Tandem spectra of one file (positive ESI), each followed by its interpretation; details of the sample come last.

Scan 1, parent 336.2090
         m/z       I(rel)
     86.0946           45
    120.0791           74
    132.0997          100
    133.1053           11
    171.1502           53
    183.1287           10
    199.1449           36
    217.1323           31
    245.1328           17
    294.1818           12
Small ions: 171.1502 C9H19N2O+, 86.0946 C5H12N+. Possible markers: 86.0946 (leucine or isoleucine immonium). No confident formula. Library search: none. Eluted at 213 s.

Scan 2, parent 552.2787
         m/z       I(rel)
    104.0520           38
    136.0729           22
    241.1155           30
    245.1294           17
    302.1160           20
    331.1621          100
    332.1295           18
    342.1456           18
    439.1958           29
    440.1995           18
C27H39N5NaO6+; most likely C27H39N5O6 as [M+Na]+. No structure assigned. This scan alone may not settle the call. Eluted at 195 s.
Chance of each structure for C27H39N5O6 [M+Na]+: CCC(C)C(NC(=O)C1CCCN1C(=O)C(Cc1ccccc1)NC(=O)C1CCCN1C(=O)CN)C(=O)O 35% | CC(C)CC(NC(=O)C1CCCN1C(=O)C(Cc1ccccc1)NC(=O)C1CCCN1C(=O)CN)C(=O)O 8% | other 57%
Peak assignments: 332.1295 C13H19N5NaO4+

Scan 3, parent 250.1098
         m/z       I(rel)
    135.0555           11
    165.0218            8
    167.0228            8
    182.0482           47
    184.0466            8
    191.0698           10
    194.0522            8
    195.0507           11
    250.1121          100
Tentatively N-(3-methylbut-2-enyl)-2-methylsulfanyl-7H-purin-6-amine, CSc1nc(NCC=C(C)C)c2[nH]cnc2n1 (C11H15N5S, [M+H]+). This scan alone may not settle the call. Eluted at 239 s.
Chance of each structure for C11H15N5S [M+H]+: N-(3-methylbut-2-enyl)-2-methylsulfanyl-7H-purin-6-amine, CSc1nc(NCC=C(C)C)c2[nH]cnc2n1 51% | other 49%
Peak assignments: 165.0218 C6H5N4S+ (C5H11N lost) | 182.0482 C6H8N5S+ (C5H8 lost) | 250.1121 C11H16N5S+ (precursor)

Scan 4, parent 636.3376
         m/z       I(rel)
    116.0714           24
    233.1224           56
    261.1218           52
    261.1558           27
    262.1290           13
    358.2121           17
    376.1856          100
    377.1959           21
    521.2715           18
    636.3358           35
C34H46N5O7+; most likely C34H45N5O7 as [M+H]+. No structure assigned. This scan alone may not settle the call. Eluted at 191 s.
Chance of each structure for C34H45N5O7 [M+H]+: CC(C)CC(NC(=O)C(N)Cc1ccccc1)C(=O)N1CCCC1C(=O)NC(Cc1ccc(O)cc1)C(=O)N1CCCC1C(=O)O (in silico) 5% | CCC(C)C(NC(=O)C(N)Cc1ccccc1)C(=O)N1CCCC1C(=O)NC(Cc1ccc(O)cc1)C(=O)N1CCCC1C(=O)O (in silico) 5% | other 90%
Peak assignments: 116.0714 C5H10NO2+ | 233.1224 C8H17N4O4+ | 261.1218 C14H17N2O3+ | 521.2715 C29H37N4O5+ (C5H9NO2 lost) | 636.3358 C34H46N5O7+ (precursor)

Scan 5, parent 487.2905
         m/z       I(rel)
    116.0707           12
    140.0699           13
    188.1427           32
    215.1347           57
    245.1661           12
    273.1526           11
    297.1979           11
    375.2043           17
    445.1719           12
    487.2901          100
C26H39N4O5+; most likely C26H38N4O5 as [M+H]+. No structure assigned. This scan alone may not settle the call. Eluted at 224 s.
Peak assignments: 116.0707 C5H10NO2+ | 140.0699 C7H10NO2+ | 188.1427 C13H18N+ | 245.1661 C15H21N2O+ | 273.1526 C11H21N4O4+ | 297.1979 C19H25N2O+ (C7H14N2O4 lost) | 487.2901 C26H39N4O5+ (precursor)

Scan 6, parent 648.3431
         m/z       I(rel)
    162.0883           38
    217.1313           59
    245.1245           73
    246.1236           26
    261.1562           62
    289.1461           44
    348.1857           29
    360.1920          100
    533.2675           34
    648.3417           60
Best ion formula, uncertain: C35H46N5O7+. This scan alone may not settle the call. Eluted at 208 s.
Peak assignments: 245.1245 C9H17N4O4+ | 246.1236 C13H16N3O2+ | 289.1461 C18H17N4+ | 348.1857 C13H26N5O6+ | 533.2675 C31H37N2O6+ (C4H9N3O lost) | 648.3417 C35H46N5O7+ (precursor)

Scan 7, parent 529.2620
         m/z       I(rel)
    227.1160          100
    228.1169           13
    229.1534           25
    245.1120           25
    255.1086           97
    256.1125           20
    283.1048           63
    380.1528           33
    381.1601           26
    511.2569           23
Best ion formula, uncertain: C27H37N4O7+. This ion alone may not settle the call. Eluted at 233 s.
Peak assignments: 227.1160 C14H15N2O+ | 229.1534 C11H21N2O3+ | 245.1120 C10H17N2O5+ | 255.1086 C10H15N4O4+ | 511.2569 C27H35N4O6+ (H2O lost)

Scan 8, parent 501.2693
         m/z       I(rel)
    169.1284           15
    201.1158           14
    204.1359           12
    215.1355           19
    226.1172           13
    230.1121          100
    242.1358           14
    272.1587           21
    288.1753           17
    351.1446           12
Best ion formula, uncertain: C27H33N8O2+. This scan alone may not settle the call. Eluted at 187 s.
Chance of each structure for C27H32N8O2 [M+H]+: CCc1nc(N)nc(N)c1-c1ccc(OCCCOc2ccc(-c3c(N)nc(N)nc3CC)cc2)cc1 20% | other 80%
Peak assignments: 230.1121 C10H12N7+ | 242.1358 C8H16N7O2+ | 272.1587 C13H18N7+ | 288.1753 C21H22N+

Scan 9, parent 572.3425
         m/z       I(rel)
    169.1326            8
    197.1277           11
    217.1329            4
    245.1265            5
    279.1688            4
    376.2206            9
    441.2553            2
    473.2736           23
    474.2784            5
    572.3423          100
Tentatively CC(C)CC(NC(=O)C(Cc1ccccc1)NC(=O)C1CCCN1C(=O)C1CCCN1C(=O)C(N)C(C)C)C(=O)O or a related isomer (C30H45N5O6, [M+H]+). Class: Polypeptides. Eluted at 205 s.
Chance of each structure for C30H45N5O6 [M+H]+: CC(C)CC(NC(=O)C(Cc1ccccc1)NC(=O)C1CCCN1C(=O)C1CCCN1C(=O)C(N)C(C)C)C(=O)O 55% | CCC(C)C(NC(=O)C(Cc1ccccc1)NC(=O)C1CCCN1C(=O)C1CCCN1C(=O)C(N)C(C)C)C(=O)O (in silico) 5% | other 40%
Peak assignments: 169.1326 C9H17N2O+ | 197.1277 C10H17N2O2+ | 217.1329 C13H17N2O+ | 245.1265 C14H17N2O2+ | 279.1688 C15H23N2O3+ | 441.2553 C29H33N2O2+ (CH13N3O4 lost) | 473.2736 C25H37N4O5+ (C5H9NO lost) | 572.3423 C30H46N5O6+ (precursor)

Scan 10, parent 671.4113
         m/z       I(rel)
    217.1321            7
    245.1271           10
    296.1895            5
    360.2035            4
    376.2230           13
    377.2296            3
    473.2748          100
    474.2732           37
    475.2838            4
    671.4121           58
Tentatively CC(C)CC(NC(=O)C(Cc1ccccc1)NC(=O)C1CCCN1C(=O)C1CCCN1C(=O)C(NC(=O)C(N)C(C)C)C(C)C)C(=O)O or a related isomer (C35H54N6O7, [M+H]+). Class: Polypeptides. Eluted at 216 s.
Chance of each structure for C35H54N6O7 [M+H]+: CC(C)CC(NC(=O)C(Cc1ccccc1)NC(=O)C1CCCN1C(=O)C1CCCN1C(=O)C(NC(=O)C(N)C(C)C)C(C)C)C(=O)O 56% | CCC(C)C(NC(=O)C(Cc1ccccc1)NC(=O)C1CCCN1C(=O)C1CCCN1C(=O)C(NC(=O)C(N)C(C)C)C(C)C)C(=O)O (in silico) 5% | other 39%
Peak assignments: 217.1321 C13H17N2O+ | 245.1271 C14H17N2O2+ | 296.1895 C10H26N5O5+ | 474.2732 C24H36N5O5+ (C11H19NO2 lost) | 671.4121 C35H55N6O7+ (precursor)

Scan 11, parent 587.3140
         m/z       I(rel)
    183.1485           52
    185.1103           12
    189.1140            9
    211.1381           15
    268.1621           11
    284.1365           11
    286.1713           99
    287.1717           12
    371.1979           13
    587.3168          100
C29H43N6O7+; most likely C29H42N6O7 as [M+H]+. No structure assigned. This scan alone may not settle the call. Eluted at 185 s.
Chance of each structure for C29H42N6O7 [M+H]+: CC(C)CC(NC(=O)C1CCCN1C(=O)C(Cc1ccccc1)NC(=O)C1CCCN1C(=O)CN)C(=O)NCC(=O)O (in silico) 8% | CCC(C)C(NC(=O)C1CCCN1C(=O)C(Cc1ccccc1)NC(=O)C1CCCN1C(=O)CN)C(=O)NCC(=O)O (in silico) 4% | other 88%
Peak assignments: 183.1485 C10H19N2O+ | 189.1140 C10H13N4+ | 211.1381 C6H19N4O4+ | 286.1713 C8H24N5O6+ | 587.3168 C29H43N6O7+ (precursor)

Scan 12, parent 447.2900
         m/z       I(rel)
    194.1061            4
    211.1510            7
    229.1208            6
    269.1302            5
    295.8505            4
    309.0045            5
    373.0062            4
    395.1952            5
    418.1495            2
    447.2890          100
Best ion formula, uncertain: C21H44NaO8+. This ion alone may not settle the call. Eluted at 244 s.

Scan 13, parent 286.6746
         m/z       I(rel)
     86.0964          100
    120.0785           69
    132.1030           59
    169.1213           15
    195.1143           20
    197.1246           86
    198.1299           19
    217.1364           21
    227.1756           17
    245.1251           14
Small ions: 86.0964 C5H12N+. Possible markers: 86.0964 (leucine or isoleucine immonium). No confident formula. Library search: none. Eluted at 202 s.

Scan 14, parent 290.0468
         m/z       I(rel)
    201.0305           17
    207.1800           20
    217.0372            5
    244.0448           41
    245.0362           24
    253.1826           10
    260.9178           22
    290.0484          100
Ion formula C14H12NO4S+; adduct and structure open. This scan alone may not settle the call. Eluted at 242 s.

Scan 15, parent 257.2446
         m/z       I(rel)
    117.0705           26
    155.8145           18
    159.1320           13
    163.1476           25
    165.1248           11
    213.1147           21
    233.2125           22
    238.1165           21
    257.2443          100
Best ion formula, uncertain: C16H33O2+. This scan alone may not settle the call. Eluted at 200 s.

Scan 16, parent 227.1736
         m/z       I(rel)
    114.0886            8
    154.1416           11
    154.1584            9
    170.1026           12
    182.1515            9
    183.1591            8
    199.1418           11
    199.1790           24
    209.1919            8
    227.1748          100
C12H23N2O2+; most likely C12H22N2O2 as [M+H]+. No structure assigned. Class: Carboxylic acids and derivatives. This scan alone may not settle the call. Eluted at 200 s.
Chance of each structure for C12H22N2O2 [M+H]+: Cyclo(L-leucyl-leucyl), CC(C)CC1NC(=O)C(CC(C)C)NC1=O 23% | Cyclo-(Leu-Ile), CCC(C)C1N=C(O)C(CC(C)C)N=C1O 12% | cyclo(L-isoleucyl-isoleucyl), CCC(C)C1NC(=O)C(C(C)CC)NC1=O 6% | other 59%
Peak assignments: 154.1584 C10H20N+ (C2H3NO2 lost) | 182.1515 C11H20NO+ (CH3NO lost) | 199.1418 C10H19N2O2+ (C2H4 lost) | 199.1790 C11H23N2O+ (CO lost) | 227.1748 C12H23N2O2+ (precursor)

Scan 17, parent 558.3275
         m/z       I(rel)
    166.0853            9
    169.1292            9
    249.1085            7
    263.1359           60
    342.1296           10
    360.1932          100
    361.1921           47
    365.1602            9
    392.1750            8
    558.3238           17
Tentatively CC(C)C(N)C(=O)NC(C(=O)N1CCCC1C(=O)N1CCCC1C(=O)NC(Cc1ccccc1)C(=O)O)C(C)C or a related isomer (C29H43N5O6, [M+H]+). Class: Polypeptides. This scan alone may not settle the call. Eluted at 185 s.
Chance of each structure for C29H43N5O6 [M+H]+: CC(C)C(N)C(=O)NC(C(=O)N1CCCC1C(=O)N1CCCC1C(=O)NC(Cc1ccccc1)C(=O)O)C(C)C 62% | other 38%
Peak assignments: 166.0853 C9H12NO2+ | 342.1296 C19H20NO5+ | 360.1932 C19H26N3O4+ (C10H18N2O2 lost) | 558.3238 C29H44N5O6+ (precursor)

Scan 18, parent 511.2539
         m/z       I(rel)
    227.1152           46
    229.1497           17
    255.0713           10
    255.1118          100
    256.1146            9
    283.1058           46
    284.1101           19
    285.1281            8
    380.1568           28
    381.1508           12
Best ion formula, uncertain: C27H35N4O6+. Eluted at 233 s.
Peak assignments: 255.0713 C9H11N4O5+ | 255.1118 C15H15N2O2+ | 285.1281 C21H17O+ | 380.1568 C21H22N3O4+ (C6H13NO2 lost)

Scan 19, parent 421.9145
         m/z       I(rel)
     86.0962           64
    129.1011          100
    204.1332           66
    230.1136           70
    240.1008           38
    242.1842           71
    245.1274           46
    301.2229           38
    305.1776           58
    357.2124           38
Small ions: 86.0962 C5H12N+. Possible markers: 86.0962 (leucine or isoleucine immonium). No confident formula. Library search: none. Eluted at 188 s.

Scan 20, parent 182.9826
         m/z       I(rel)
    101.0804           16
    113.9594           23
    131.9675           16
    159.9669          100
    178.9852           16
Likely inorganic or metal-containing ion. This scan alone may not settle the call. Eluted at 237 s.

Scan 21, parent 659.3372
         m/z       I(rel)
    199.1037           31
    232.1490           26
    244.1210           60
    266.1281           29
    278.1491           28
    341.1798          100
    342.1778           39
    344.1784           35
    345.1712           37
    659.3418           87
C32H47N6O9+; most likely C32H46N6O9 as [M+H]+. No structure assigned. Class: Carboxylic acids and derivatives. This scan alone may not settle the call. Eluted at 185 s.
Chance of each structure for C32H46N6O9 [M+H]+: CC(N)C(=O)N1CCCC1C(=O)NC(Cc1ccccc1)C(=O)N1CCCC1C(=O)NC(CCC(=O)O)C(=O)NC(C(=O)O)C(C)C (in silico) 21% | other 79%
Peak assignments: 199.1037 C4H15N4O5+ | 244.1210 C12H14N5O+ | 266.1281 C16H16N3O+ | 278.1491 C14H20N3O3+ | 659.3418 C32H47N6O9+ (precursor)

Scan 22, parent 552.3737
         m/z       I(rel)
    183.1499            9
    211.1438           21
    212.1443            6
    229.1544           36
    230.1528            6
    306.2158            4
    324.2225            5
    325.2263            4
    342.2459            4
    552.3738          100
C28H50N5O6+; most likely C28H49N5O6 as [M+H]+. No structure assigned. Eluted at 210 s.
Chance of each structure for C28H49N5O6 [M+H]+: CCC(C)C(N)C(=O)N1CCCC1C(=O)NC(C(=O)N1CCCC1C(=O)NC(C(=O)O)C(C)CC)C(C)CC (in silico) 16% | CC(C)CC(N)C(=O)N1CCCC1C(=O)NC(CC(C)C)C(=O)N1CCCC1C(=O)NC(CC(C)C)C(=O)O 5% | other 79%
Peak assignments: 183.1499 C10H19N2O+ | 211.1438 C11H19N2O2+ | 229.1544 C11H21N2O3+ | 230.1528 C15H20NO+ | 324.2225 C12H30N5O5+ | 342.2459 C16H32N5O3+ | 552.3738 C28H50N5O6+ (precursor)

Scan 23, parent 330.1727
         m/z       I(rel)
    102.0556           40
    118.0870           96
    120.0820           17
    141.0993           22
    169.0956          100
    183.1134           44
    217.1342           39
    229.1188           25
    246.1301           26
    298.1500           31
Small ions: 118.0870 C5H12NO2+, 102.0556 C4H8NO2+. No confident formula. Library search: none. Eluted at 182 s.

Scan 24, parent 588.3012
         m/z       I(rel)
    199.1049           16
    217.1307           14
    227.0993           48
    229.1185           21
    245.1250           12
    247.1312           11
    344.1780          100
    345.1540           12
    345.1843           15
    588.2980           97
C29H42N5O8+; most likely C29H41N5O8 as [M+H]+. No structure assigned. This scan alone may not settle the call. Eluted at 178 s.
Peak assignments: 229.1185 C10H17N2O4+ | 247.1312 C15H19O3+ | 588.2980 C29H42N5O8+ (precursor)

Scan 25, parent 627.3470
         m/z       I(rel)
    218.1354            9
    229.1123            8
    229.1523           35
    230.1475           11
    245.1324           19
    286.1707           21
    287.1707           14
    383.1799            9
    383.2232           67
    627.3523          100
C32H47N6O7+; most likely C32H46N6O7 as [M+H]+. No structure assigned. Eluted at 188 s.
Chance of each structure for C32H46N6O7 [M+H]+: Isoleucine, L-prolyl-phenylalanyl-prolylglycyl-prolyl-, CCC(C)C(NC(=O)C1CCCN1C(=O)CNC(=O)C1CCCN1C(=O)C(Cc1ccccc1)NC(=O)C1CCCN1)C(=O)O 44% | other 56%
Peak assignments: 229.1123 C5H17N4O6+ | 286.1707 C8H24N5O6+ | 287.1707 C12H23N4O4+ | 627.3523 C32H47N6O7+ (precursor)

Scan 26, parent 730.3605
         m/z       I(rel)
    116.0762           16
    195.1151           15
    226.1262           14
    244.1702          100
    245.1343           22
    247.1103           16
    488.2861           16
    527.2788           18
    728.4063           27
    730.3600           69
C35H52N7O8S+; most likely C35H51N7O8S as [M+H]+. No structure assigned. This scan alone may not settle the call. Eluted at 180 s.
Chance of each structure for C35H51N7O8S [M+H]+: CSCCC(NC(=O)C1CCC(=O)N1)C(=O)N1CCCC1C(=O)NC(Cc1ccccc1)C(=O)N1CCCC1C(=O)NC(CCCCN)C(=O)O (in silico) 18% | other 82%
Peak assignments: 527.2788 C27H39N6O3S+ | 730.3600 C35H52N7O8S+ (precursor)

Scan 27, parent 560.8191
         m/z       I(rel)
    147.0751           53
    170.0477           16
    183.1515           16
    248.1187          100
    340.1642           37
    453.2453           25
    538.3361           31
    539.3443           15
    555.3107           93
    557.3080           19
No confident formula. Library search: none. Eluted at 177 s.

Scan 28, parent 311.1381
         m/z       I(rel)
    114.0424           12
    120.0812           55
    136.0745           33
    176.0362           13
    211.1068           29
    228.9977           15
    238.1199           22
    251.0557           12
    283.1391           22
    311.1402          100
C18H19N2O3+; most likely C18H18N2O3 as [M+H]+. No structure assigned. Eluted at 175 s.
Peak assignments: 120.0812 C8H10N+ (C10H9NO3 lost) | 136.0745 C8H10NO+ (C10H9NO2 lost) | 211.1068 C10H15N2O3+ (C8H4 lost) | 238.1199 C16H16NO+ (C2H3NO2 lost) | 311.1402 C18H19N2O3+ (precursor)

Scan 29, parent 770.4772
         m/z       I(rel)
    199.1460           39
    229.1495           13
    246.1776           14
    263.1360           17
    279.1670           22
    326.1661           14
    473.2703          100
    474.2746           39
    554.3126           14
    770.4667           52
C40H64N7O8+; most likely C40H63N7O8 as [M+H]+. No structure assigned. Class: Polypeptides. This scan alone may not settle the call. Eluted at 226 s.
Chance of each structure for C40H63N7O8 [M+H]+: CC(C)CC(NC(=O)C(Cc1ccccc1)NC(=O)C1CCCN1C(=O)C1CCCN1C(=O)C(NC(=O)C(NC(=O)C(N)C(C)C)C(C)C)C(C)C)C(=O)O (in silico) 13% | other 87%
Peak assignments: 199.1460 C15H19+ | 246.1776 C11H24N3O3+

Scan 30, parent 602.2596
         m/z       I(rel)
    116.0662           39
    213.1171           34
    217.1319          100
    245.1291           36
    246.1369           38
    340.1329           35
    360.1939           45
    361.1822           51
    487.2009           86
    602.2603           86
No confident formula. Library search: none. Eluted at 209 s.

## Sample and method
Organism: Staphylococcus aureus
Acquired on: maXis
Sample: material: bacterial isolate extract; extract: ethyl acetate/methanol 50/50, SPE Oasis HLB; clinical group: atopic dermatitis
Study: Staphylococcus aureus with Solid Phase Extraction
